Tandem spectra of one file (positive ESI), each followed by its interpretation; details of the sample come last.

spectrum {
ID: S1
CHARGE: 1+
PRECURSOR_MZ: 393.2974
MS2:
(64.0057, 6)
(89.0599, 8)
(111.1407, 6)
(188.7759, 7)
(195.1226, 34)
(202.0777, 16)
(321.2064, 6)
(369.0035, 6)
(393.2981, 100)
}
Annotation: Tentative composition C22H42NaO4+. A better scan would help confirm this. RT 1618 s. Energy setting: 25.

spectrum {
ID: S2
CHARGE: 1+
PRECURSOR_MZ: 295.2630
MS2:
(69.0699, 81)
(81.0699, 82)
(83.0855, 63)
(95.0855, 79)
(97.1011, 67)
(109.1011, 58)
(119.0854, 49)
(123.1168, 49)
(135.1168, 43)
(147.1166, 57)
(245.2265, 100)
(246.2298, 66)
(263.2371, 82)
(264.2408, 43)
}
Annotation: A weak lead: FA 18:1;O methyl ester, C19H36O3, [M+H-H2O]+. (p = 0.63). RT 1619 s. Energy setting: 25.
Assigned peaks: 69.0699 = C5H9+; 81.0699 = C6H9+; 83.0855 = C6H11+; 95.0855 = C7H11+; 97.1011 = C7H13+ (C12H22O2 lost); 109.1011 = C8H13+ (C11H22O2 lost); 119.0854 = C9H11+ (C10H24O2 lost); 123.1168 = C9H15+ (C10H20O2 lost); 135.1168 = C10H15+ (C9H20O2 lost); 147.1166 = C11H15+ (C8H20O2 lost); 245.2265 = C18H29+ (CH6O2 lost); 263.2371 = C18H31O+ (CH4O lost)

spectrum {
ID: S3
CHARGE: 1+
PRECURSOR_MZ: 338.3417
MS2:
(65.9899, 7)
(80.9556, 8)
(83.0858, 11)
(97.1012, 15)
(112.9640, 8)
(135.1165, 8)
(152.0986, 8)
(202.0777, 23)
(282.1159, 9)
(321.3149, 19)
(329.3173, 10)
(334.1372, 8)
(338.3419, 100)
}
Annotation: Tentative composition C22H44NO+. RT 1624 s. Energy setting: 25.

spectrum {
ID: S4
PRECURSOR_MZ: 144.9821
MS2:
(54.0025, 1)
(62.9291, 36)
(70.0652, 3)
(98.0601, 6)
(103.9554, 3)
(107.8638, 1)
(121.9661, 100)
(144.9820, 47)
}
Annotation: Reads as inorganic or metal-containing ion. (p = 0.80). RT 1625 s. Energy setting: 25.

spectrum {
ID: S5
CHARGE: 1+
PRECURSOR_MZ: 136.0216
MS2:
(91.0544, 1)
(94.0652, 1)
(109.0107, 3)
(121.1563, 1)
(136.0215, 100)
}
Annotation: The ion is C7H6NS+. RT 1627 s. Energy setting: 25.

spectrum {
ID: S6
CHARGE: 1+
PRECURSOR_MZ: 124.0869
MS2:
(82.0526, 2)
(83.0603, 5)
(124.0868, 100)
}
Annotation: The ion is C6H10N3+. A better scan would help confirm this. (p = 0.98). RT 1627 s. Energy setting: 25.
Assigned peaks: 83.0603 = C4H7N2+ (C2H3N lost); 124.0868 = C6H10N3+ (precursor)

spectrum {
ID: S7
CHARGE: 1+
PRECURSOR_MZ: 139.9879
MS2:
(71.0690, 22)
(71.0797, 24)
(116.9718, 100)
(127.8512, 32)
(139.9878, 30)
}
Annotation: Reads as inorganic or metal-containing ion. (p = 0.65). RT 1628 s. Energy setting: 25.

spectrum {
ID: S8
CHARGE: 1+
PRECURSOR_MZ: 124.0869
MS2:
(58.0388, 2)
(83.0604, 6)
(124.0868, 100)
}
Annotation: The ion is C6H10N3+. A better scan would help confirm this. (p = 0.95). RT 1644 s. Energy setting: 25.
Assigned peaks: 83.0604 = C4H7N2+ (C2H3N lost); 124.0868 = C6H10N3+ (precursor)

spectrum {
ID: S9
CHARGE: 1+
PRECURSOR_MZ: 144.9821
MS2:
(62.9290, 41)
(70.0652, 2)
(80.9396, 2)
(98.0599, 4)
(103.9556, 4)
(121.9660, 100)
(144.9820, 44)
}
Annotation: Reads as inorganic or metal-containing ion. (p = 0.80). RT 1645 s. Energy setting: 25.

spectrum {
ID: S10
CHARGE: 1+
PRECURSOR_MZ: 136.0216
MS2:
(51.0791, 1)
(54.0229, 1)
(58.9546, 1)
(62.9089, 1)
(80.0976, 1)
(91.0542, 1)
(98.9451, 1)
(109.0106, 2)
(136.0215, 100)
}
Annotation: The ion is C7H6NS+. RT 1659 s. Energy setting: 25.

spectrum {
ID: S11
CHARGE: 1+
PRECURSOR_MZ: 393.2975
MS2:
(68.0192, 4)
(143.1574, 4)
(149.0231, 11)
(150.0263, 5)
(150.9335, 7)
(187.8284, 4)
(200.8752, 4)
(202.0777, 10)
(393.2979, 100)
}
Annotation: Tentative composition C22H42NaO4+. A better scan would help confirm this. RT 1661 s. Energy setting: 25.

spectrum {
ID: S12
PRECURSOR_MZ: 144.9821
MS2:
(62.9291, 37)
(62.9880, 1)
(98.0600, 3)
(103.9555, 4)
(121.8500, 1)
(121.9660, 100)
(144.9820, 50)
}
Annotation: Reads as inorganic or metal-containing ion. (p = 0.80). RT 1661 s. Energy setting: 25.

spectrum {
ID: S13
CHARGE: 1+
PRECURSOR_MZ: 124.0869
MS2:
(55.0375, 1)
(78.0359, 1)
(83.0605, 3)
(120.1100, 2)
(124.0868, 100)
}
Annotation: The ion is C6H10N3+. RT 1670 s. Energy setting: 25.

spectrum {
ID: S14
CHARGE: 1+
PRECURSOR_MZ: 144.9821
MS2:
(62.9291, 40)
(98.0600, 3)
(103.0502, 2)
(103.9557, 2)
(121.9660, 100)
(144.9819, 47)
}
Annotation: Reads as inorganic or metal-containing ion. (p = 0.80). RT 1690 s. Energy setting: 25.

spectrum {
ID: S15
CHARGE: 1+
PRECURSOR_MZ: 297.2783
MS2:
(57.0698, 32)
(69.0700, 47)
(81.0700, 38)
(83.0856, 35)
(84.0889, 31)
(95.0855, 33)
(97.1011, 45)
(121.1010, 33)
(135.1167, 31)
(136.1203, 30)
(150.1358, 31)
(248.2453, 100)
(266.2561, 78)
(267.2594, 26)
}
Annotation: The ion is C19H37O2+. Much of the strong signal is not assigned to this ion. RT 1697 s. Energy setting: 25.

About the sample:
Organism: Homo sapiens
Mass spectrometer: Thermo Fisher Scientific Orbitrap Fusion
Extract: methanol
Material: infant stool
Clinical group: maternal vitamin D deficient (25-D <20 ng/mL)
Sample: sample source: Infant Stool MS Ionization; chromatography: Reversed phase; Phenomenex Luna C18 (100 mm x 1 mm, 3-micron, 100 angstrom Pore); vitamin d status: Low
Data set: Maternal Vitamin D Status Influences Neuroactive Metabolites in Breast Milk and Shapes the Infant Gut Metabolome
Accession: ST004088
